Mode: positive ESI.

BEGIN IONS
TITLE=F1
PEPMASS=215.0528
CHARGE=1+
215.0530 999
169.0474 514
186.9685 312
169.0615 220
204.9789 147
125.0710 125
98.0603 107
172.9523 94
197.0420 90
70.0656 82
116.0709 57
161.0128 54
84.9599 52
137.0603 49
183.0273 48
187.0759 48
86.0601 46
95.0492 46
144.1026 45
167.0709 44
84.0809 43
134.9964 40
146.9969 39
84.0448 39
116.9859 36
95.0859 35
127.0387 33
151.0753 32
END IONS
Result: Precursor loses H2O to 197.0420, CH2O2 to 169.0474. By mass alone: 84.0448 C4H6NO+. Retention 336 s.

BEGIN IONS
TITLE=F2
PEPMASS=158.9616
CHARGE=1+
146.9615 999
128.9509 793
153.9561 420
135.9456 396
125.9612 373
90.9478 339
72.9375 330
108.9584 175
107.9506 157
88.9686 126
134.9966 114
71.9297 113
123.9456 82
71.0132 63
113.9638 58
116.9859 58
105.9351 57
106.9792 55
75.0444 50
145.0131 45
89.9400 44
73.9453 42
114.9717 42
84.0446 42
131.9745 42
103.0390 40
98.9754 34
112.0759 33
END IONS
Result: Likely inorganic or metal-containing ion. Retention 338 s.

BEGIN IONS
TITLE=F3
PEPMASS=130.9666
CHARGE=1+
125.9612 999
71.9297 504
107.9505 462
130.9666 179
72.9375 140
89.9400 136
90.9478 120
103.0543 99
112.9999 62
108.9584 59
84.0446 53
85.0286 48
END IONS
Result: Likely inorganic or metal-containing ion. Retention 340 s.

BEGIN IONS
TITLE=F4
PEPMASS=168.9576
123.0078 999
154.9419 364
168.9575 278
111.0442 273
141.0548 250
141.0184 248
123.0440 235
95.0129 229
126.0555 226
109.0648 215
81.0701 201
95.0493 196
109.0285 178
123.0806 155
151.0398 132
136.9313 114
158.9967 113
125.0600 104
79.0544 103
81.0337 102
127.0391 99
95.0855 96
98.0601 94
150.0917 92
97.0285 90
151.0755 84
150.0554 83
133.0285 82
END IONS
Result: Likely metal adduct ion. A better scan would help confirm this. Retention 341 s.

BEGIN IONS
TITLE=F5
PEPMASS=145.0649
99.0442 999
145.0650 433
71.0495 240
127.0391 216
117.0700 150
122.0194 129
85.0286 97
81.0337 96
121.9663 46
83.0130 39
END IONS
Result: The ion is C10H9O+. A better scan would help confirm this. Some main peaks are unassigned, so the spectrum may be mixed. Retention 342 s.

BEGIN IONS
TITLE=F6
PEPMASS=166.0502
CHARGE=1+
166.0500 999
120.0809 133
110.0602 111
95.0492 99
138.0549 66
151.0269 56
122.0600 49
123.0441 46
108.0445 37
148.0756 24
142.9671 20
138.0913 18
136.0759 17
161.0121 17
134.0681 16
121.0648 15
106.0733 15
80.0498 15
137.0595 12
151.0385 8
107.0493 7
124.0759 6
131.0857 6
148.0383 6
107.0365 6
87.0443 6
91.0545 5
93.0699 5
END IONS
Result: C8H8NO3+; most likely C8H7NO3 as [M+H]+. No structure assigned. Retention 343 s.
Assigned peaks: m/z 166.0500 precursor; m/z 151.0269 C7H5NO3+•; m/z 138.0549 C7H8NO2+ (loss of CO); m/z 123.0441 C7H7O2+ (loss of HNCO); m/z 122.0600 C7H8NO+ (loss of CO2); m/z 110.0602 C6H8NO+ (loss of C2O2); m/z 108.0445 C6H6NO+ (loss of C2H2O2); m/z 107.0493 C7H7O+ (loss of CHNO2); m/z 95.0492 C6H7O+ (loss of C2HNO2); m/z 80.0498 C5H6N+ (loss of C3H2O3)
Structure candidates for C8H7NO3 [M+H]+, most likely first: Coixol, COc1ccc2nc(O)oc2c1, p=0.45; 5-methoxy-3H-1,3-benzoxazol-2-one, COc1ccc2oc(=O)[nH]c2c1, p=0.11; something else, p=0.44

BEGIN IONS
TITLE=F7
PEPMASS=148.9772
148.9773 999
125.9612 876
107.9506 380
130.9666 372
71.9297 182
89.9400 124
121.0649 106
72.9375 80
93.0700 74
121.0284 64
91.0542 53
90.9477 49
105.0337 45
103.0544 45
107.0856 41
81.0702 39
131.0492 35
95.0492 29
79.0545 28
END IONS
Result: Likely iron adduct ion: FeC2H7NO3+. Retention 345 s.

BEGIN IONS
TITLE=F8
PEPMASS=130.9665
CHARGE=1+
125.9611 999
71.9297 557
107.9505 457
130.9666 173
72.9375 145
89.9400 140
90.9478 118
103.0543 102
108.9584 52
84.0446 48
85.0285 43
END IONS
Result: Likely inorganic or metal-containing ion. Retention 349 s.

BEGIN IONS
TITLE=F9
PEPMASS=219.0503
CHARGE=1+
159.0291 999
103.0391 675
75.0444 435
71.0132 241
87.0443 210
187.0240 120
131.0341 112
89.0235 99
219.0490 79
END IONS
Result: C8H11O7+; most likely C8H10O7 as [M+H]+. No structure assigned. Retention 349 s.
Assigned peaks: m/z 219.0490 precursor; m/z 187.0240 C7H7O6+ (loss of CH4O); m/z 159.0291 C6H7O5+ (loss of C2H4O2); m/z 131.0341 C5H7O4+ (loss of C3H4O3); m/z 103.0391 C4H7O3+; m/z 89.0235 C3H5O3+; m/z 87.0443 C4H7O2+; m/z 75.0444 C3H7O2+; m/z 71.0132 C3H3O2+

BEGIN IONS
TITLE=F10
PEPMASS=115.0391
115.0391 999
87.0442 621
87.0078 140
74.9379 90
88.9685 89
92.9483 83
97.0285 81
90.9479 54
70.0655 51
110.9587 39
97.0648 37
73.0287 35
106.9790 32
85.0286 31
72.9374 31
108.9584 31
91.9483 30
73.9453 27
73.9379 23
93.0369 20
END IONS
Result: C5H7O3+; most likely C5H6O3 as [M+H]+. No structure assigned. Retention 351 s.
Assigned peaks: m/z 115.0391 precursor; m/z 97.0285 C5H5O2+ (loss of H2O); m/z 87.0442 C4H7O2+ (loss of CO); m/z 87.0078 C3H3O3+ (loss of C2H4); m/z 85.0286 C4H5O2+ (loss of CH2O); m/z 73.0287 C3H5O2+ (loss of C2H2O)
Structure candidates for C5H6O3 [M+H]+, most likely first: 4-hydroxy-2,3-dihydropyran-6-one, O=C1C=C(O)CCO1, p=0.12; 2,3-dihydro-1,4-dioxepin-5-one, O=C1C=COCCO1, p=0.06; CC1=C(O)C(=O)CO1, p=0.05; something else, p=0.77

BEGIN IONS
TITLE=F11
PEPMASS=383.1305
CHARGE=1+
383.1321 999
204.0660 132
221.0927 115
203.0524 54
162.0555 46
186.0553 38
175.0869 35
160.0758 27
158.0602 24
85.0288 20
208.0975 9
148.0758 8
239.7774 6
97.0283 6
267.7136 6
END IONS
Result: By mass alone: 85.0288 C4H5O2+. Ranked ion formulas (unconfirmed): C14H27N2O6S2+ 0.08. Retention 352 s.

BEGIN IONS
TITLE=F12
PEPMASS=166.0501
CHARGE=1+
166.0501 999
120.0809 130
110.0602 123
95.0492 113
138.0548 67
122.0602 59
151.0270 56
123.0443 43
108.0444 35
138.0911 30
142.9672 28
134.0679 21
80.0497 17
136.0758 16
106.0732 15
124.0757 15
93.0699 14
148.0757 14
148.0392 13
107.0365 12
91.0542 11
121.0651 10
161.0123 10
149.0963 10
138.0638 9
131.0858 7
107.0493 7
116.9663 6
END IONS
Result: C8H8NO3+; most likely C8H7NO3 as [M+H]+. No structure assigned. Retention 353 s.
Assigned peaks: m/z 166.0501 precursor; m/z 151.0270 C7H5NO3+•; m/z 148.0392 C8H6NO2+ (loss of H2O); m/z 138.0548 C7H8NO2+ (loss of CO); m/z 123.0443 C7H7O2+ (loss of HNCO); m/z 122.0602 C7H8NO+ (loss of CO2); m/z 110.0602 C6H8NO+ (loss of C2O2); m/z 108.0444 C6H6NO+ (loss of C2H2O2); m/z 107.0493 C7H7O+ (loss of CHNO2); m/z 95.0492 C6H7O+ (loss of C2HNO2); m/z 91.0542 C7H7+ (loss of CHNO3); m/z 80.0497 C5H6N+ (loss of C3H2O3)
Structure candidates for C8H7NO3 [M+H]+, most likely first: Coixol, COc1ccc2nc(O)oc2c1, p=0.45; 5-methoxy-3H-1,3-benzoxazol-2-one, COc1ccc2oc(=O)[nH]c2c1, p=0.11; something else, p=0.44

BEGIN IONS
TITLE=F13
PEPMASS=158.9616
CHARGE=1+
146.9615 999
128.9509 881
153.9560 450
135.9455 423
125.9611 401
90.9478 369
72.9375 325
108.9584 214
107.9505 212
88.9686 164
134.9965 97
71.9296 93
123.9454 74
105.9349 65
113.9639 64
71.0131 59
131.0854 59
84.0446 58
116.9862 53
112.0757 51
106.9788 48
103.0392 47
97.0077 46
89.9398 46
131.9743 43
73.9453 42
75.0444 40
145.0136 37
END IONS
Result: Likely inorganic or metal-containing ion. Retention 357 s.

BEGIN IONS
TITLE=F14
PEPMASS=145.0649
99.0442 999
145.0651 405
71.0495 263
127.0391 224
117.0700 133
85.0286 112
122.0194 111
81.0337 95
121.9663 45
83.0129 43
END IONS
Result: Best ion formula, uncertain: C10H9O+. The call may need more than this one scan. Some main peaks are unassigned, so the spectrum may be mixed. Retention 361 s.

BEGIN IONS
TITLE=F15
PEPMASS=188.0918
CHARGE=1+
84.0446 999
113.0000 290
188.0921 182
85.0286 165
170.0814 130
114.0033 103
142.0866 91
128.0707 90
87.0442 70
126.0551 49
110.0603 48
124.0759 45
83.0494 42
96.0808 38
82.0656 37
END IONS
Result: C8H14NO4+; most likely C8H13NO4 as [M+H]+. No structure assigned. A better scan would help confirm this. Retention 362 s.
Assigned peaks: m/z 188.0921 precursor; m/z 170.0814 C8H12NO3+ (loss of H2O); m/z 142.0866 C7H12NO2+ (loss of CH2O2); m/z 128.0707 C6H10NO2+ (loss of C2H4O2); m/z 126.0551 C6H8NO2+ (loss of C2H6O2); m/z 124.0759 C7H10NO+ (loss of CH2O2 + H2O); m/z 110.0603 C6H8NO+ (loss of C2H6O3); m/z 87.0442 C4H7O2+; m/z 85.0286 C4H5O2+; m/z 84.0446 C4H6NO+; m/z 83.0494 C5H7O+

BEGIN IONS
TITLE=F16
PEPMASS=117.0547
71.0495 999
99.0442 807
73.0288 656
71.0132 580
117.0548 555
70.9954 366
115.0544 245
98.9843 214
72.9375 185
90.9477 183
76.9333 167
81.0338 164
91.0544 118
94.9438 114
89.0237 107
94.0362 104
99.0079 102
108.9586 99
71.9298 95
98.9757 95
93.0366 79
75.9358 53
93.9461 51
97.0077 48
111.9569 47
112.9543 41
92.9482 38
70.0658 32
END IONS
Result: C5H9O3+; most likely C5H8O3 as [M+H]+. No structure assigned. Retention 363 s.
Assigned peaks: m/z 117.0548 precursor; m/z 99.0442 C5H7O2+ (loss of H2O); m/z 89.0237 C3H5O3+ (loss of C2H4); m/z 81.0338 C5H5O+ (loss of 2 H2O); m/z 73.0288 C3H5O2+ (loss of C2H4O); m/z 71.0495 C4H7O+ (loss of CH2O2); m/z 71.0132 C3H3O2+ (loss of C2H6O)

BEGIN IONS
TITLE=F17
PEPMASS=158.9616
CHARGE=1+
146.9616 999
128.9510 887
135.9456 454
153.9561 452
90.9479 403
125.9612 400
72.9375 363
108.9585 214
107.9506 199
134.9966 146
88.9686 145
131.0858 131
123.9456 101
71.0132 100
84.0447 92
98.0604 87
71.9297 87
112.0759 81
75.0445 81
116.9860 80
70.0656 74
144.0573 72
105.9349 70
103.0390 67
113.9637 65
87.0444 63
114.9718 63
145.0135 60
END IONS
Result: Likely inorganic or metal-containing ion. Retention 366 s.

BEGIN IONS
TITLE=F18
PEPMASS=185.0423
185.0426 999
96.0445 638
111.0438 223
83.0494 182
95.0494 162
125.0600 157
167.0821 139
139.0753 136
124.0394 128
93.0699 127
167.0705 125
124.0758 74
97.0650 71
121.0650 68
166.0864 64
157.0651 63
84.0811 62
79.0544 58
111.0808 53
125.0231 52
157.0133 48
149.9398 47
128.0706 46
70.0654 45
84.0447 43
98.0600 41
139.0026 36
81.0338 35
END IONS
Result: Best ion formula, uncertain: C6H10NaO5+. A better scan would help confirm this. Retention 368 s.

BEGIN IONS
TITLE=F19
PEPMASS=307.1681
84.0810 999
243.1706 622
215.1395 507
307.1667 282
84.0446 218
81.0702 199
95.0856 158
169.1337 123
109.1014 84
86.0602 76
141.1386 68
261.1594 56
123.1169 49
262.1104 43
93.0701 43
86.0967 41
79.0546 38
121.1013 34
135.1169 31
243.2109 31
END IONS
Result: Ranked ion formulas (unconfirmed): C13H27N2O4S+ 0.74. Top candidate: [M+H]+ of C13H26N2O4S. Under C13H27N2O4S+: main product ions: 262.1104 C11H20NO4S+, 243.1706 C12H23N2O3+, 215.1395 C10H19N2O3+, 169.1337 C9H17N2O+, 141.1386 C8H17N2+, 123.1169 C9H15+, 109.1014 C8H13+, 95.0856 C7H11+, 93.0701 C7H9+, 86.0967 C5H12N+, 86.0602 C4H8NO+, 84.0810 C5H10N+, 84.0446 C4H6NO+, 81.0702 C6H9+. Retention 371 s.

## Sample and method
Source given for the study: Solanum lycopersicum
Mass spectrometer: Q Exactive
Study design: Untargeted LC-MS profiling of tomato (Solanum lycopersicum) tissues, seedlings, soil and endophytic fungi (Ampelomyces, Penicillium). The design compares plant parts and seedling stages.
Material: soil
Extract: methanol-water (1:1)
Method: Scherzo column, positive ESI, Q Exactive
Data set: Tomato Endophyte Positive Mode
Repository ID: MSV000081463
